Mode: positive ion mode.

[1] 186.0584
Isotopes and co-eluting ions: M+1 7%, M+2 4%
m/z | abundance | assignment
186.0583 | 999 | C8H12NO2S+ precursor
168.0478 | 20 | C8H10NOS+ (H2O lost)
106.0653 | 64 | C7H8N+ (CH4O2S lost)
93.0575 | 10 | C6H7N+•
Annotation?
Best ion formula, uncertain: C8H12NO2S+. This spectrum alone may not be enough to confirm it. RT = 12.1 min Collision energy 30.

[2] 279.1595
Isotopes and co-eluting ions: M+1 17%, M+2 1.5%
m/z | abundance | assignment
149.0236 | 999 | C8H5O3+
What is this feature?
[M+H]+ of C16H22O4; a weak lead is Dibutyl phthalate, CCCCOC(=O)c1ccccc1C(=O)OCCCC or something close to it. Class: Benzene and substituted derivatives. RT = 12.1 min Collision energy 30.
Ranked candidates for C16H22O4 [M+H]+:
  Dibutyl phthalate, CCCCOC(=O)c1ccccc1C(=O)OCCCC: 0.47
  Diisobutyl phthalate, CC(C)COC(=O)c1ccccc1C(=O)OCC(C)C: 0.04
  Octyl hydrogen phthalate, CCCCCCCCOC(=O)c1ccccc1C(=O)O: 0.04
  other: 0.45

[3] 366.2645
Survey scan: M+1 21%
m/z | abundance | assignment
88.1122 | 999 | C5H14N+
What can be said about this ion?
Best ion formula, uncertain: C21H36NO4+. A better scan would help confirm this. RT = 12.1 min Collision energy 30.

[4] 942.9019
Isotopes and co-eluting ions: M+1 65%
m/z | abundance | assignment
613.5727 | 78 | C45H73+
217.1956 | 78 | C16H25+
203.1798 | 105 | C15H23+
191.1799 | 81 | C14H23+
189.1644 | 77 | C14H21+
177.1643 | 101 | C13H21+
175.1484 | 141 | C13H19+
173.1326 | 102 | C13H17+
163.1483 | 192 | C12H19+
161.1326 | 199 | C12H17+
159.1170 | 95 | C12H15+
149.1329 | 329 | C11H17+
147.1175 | 206 | C11H15+
137.1329 | 173 | C10H17+
135.1173 | 265 | C10H15+
133.1012 | 157 | C10H13+
123.1169 | 273 | C9H15+
121.1014 | 435 | 
119.0860 | 178 | C9H11+
109.1014 | 521 | C8H13+
107.0858 | 408 | C8H11+
105.0700 | 155 | C8H9+
97.1012 | 94 | C7H13+
95.0857 | 772 | C7H11+
93.0702 | 271 | C7H9+
83.0857 | 109 | C6H11+
81.0700 | 999 | C6H9+
79.0543 | 121 | C6H7+
Which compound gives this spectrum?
Best ion formula, uncertain: C65H116NO2+. RT = 12.1 min Collision energy 30.

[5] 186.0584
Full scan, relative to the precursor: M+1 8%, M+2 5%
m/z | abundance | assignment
186.0583 | 999 | C8H12NO2S+ precursor
168.0478 | 20 | C8H10NOS+ (H2O lost)
106.0653 | 59 | C7H8N+ (CH4O2S lost)
93.0574 | 13 | C6H7N+•
What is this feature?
Best ion formula, uncertain: C8H12NO2S+. This spectrum alone may not be enough to confirm it. RT = 12.1 min Collision energy 30.

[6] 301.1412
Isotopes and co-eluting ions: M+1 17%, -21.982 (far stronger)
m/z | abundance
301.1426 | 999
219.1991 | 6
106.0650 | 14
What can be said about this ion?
Best ion formula, uncertain: C16H22NaO4+. A better scan would help confirm this. RT = 12.1 min Collision energy 30.

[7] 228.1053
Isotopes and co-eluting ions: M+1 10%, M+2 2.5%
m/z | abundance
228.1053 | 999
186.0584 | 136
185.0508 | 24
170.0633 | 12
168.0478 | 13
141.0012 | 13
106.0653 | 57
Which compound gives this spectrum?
Precursor loses C3H6 to 186.0584. Ranked ion formulas (unconfirmed): C11H18NO2S+ 0.89. Top candidate: [M+H]+ of C11H17NO2S. If C11H18NO2S+: fragment formulas: 186.0584 C8H12NO2S+, 170.0633 C8H12NOS+, 168.0478 C8H10NOS+, 141.0012 C6H5O2S+, 106.0653 C7H8N+. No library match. RT = 12.1 min Collision energy 30.

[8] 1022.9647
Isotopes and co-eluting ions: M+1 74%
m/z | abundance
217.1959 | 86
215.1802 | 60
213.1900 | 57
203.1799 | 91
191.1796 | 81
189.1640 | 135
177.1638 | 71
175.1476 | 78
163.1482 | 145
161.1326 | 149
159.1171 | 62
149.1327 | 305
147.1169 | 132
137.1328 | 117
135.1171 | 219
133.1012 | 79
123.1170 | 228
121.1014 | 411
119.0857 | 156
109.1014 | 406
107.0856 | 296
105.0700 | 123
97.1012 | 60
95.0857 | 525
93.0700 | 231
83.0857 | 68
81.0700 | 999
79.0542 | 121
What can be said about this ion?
Fragments with one fitting formula: 163.1482 C12H19+, 161.1326 C12H17+, 159.1171 C12H15+, 149.1327 C11H17+, 147.1169 C11H15+, 137.1328 C10H17+, 135.1171 C10H15+, 133.1012 C10H13+, 123.1170 C9H15+, 119.0857 C9H11+, 109.1014 C8H13+, 107.0856 C8H11+, 105.0700 C8H9+, 97.1012 C7H13+, 95.0857 C7H11+, 93.0700 C7H9+, 83.0857 C6H11+, 81.0700 C6H9+, 79.0542 C6H7+. No formula scored well. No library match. RT = 12.1 min Collision energy 30.

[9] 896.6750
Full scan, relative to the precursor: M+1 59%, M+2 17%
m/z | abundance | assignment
896.6771 | 34 | C51H95NO9P+ precursor
853.6307 | 43 | C49H90O9P+ (C2H5N lost)
755.6552 | 999 | C49H87O5+
425.3984 | 50 | C27H53O3+
405.3018 | 32 | 
387.2897 | 565 | C25H39O3+
374.3066 | 35 | 
369.2794 | 53 | C25H37O2+
331.2635 | 366 | C22H35O2+
319.2283 | 30 | 
303.2692 | 33 | 
289.2169 | 80 | C19H29O2+
271.2063 | 25 | 
205.1590 | 34 | 
179.1426 | 46 | C12H19O+
175.1483 | 150 | C13H19+
149.1328 | 27 | 
147.1174 | 36 | 
133.1013 | 41 | C10H13+
119.0855 | 39 | 
109.1014 | 29 | 
99.0804 | 27 | 
95.0858 | 51 | C7H11+
85.1012 | 29 | 
83.9578 | 28 | 
83.0856 | 33 | 
81.0701 | 46 | C6H9+
71.0857 | 59 | C5H11+
Identity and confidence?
Best ion formula, uncertain: C51H95NO9P+. RT = 12.1 min Collision energy 30.

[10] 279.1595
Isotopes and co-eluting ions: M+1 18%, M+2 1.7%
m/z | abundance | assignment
205.0863 | 22 | 
149.0236 | 999 | C8H5O3+
Best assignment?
[M+H]+ of C16H22O4; a weak lead is Dibutyl phthalate, CCCCOC(=O)c1ccccc1C(=O)OCCCC or something close to it. Class: Benzene and substituted derivatives. RT = 12.2 min Collision energy 30.
Ranked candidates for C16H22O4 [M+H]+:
  Dibutyl phthalate, CCCCOC(=O)c1ccccc1C(=O)OCCCC: 0.47
  Diisobutyl phthalate, CC(C)COC(=O)c1ccccc1C(=O)OCC(C)C: 0.06
  Octyl hydrogen phthalate, CCCCCCCCOC(=O)c1ccccc1C(=O)O: 0.05
  other: 0.42

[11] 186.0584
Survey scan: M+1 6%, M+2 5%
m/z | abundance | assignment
186.0583 | 999 | C8H12NO2S+ precursor
168.0477 | 21 | C8H10NOS+ (H2O lost)
106.0653 | 62 | C7H8N+ (CH4O2S lost)
93.0574 | 11 | C6H7N+•
What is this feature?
Best ion formula, uncertain: C8H12NO2S+. This spectrum alone may not be enough to confirm it. RT = 12.2 min Collision energy 30.

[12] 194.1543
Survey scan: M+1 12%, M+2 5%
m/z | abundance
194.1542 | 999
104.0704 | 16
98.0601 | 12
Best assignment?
Best ion formula, uncertain: C12H20NO+. RT = 12.2 min Collision energy 30.

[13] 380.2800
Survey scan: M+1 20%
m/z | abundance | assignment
304.2114 | 59 | 
215.1416 | 20 | 
102.1279 | 999 | C6H16N+
85.1014 | 41 | C6H13+
Best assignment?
Best ion formula, uncertain: C22H38NO4+. RT = 12.2 min Collision energy 30.

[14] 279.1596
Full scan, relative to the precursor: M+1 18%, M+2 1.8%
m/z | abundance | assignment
149.0236 | 999 | C8H5O3+
Which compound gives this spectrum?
[M+H]+ of C16H22O4; a weak lead is Dibutyl phthalate, CCCCOC(=O)c1ccccc1C(=O)OCCCC or something close to it. Class: Benzene and substituted derivatives. RT = 12.2 min Collision energy 30.
Ranked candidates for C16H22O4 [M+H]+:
  Dibutyl phthalate, CCCCOC(=O)c1ccccc1C(=O)OCCCC: 0.47
  Diisobutyl phthalate, CC(C)COC(=O)c1ccccc1C(=O)OCC(C)C: 0.06
  Octyl hydrogen phthalate, CCCCCCCCOC(=O)c1ccccc1C(=O)O: 0.05
  other: 0.42

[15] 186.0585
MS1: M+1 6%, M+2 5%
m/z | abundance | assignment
186.0584 | 999 | C8H12NO2S+ precursor
168.0478 | 21 | C8H10NOS+ (H2O lost)
106.0654 | 63 | C7H8N+ (CH4O2S lost)
93.0574 | 12 | C6H7N+•
Identity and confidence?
Best ion formula, uncertain: C8H12NO2S+. This spectrum alone may not be enough to confirm it. RT = 12.2 min Collision energy 30.

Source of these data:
Organism: Arabidopsis thaliana
Acquired on: Thermo Q Exactive HF hybrid Orbitrap
Material: plant tissue
Method: lipidomics, CSH C18, positive mode
Project: Arabidopsis Nit1 knockout metabolomics
Repository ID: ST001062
